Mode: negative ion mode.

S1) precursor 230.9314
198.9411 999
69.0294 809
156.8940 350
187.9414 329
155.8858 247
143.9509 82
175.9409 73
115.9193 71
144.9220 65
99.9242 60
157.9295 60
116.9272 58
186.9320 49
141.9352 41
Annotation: Likely inorganic or metal-containing ion. RT = 33.2 min Energy setting: 21.5.

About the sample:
Sample origin: Solanum lycopersicum
Instrument: Thermo Q Exactive Plus Orbitrap
Preparation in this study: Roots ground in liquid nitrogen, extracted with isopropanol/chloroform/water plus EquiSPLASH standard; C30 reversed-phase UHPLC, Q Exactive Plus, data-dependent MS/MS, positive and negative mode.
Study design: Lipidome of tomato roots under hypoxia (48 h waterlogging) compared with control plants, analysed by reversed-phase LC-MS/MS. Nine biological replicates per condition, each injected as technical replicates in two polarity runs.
Sample metadata: treatment: control (no waterlogging); method: C30 reversed phase, negative mode; strain: Moneymaker; material: roots; extract: isopropanol/chloroform/methanol lipid extraction
Dataset: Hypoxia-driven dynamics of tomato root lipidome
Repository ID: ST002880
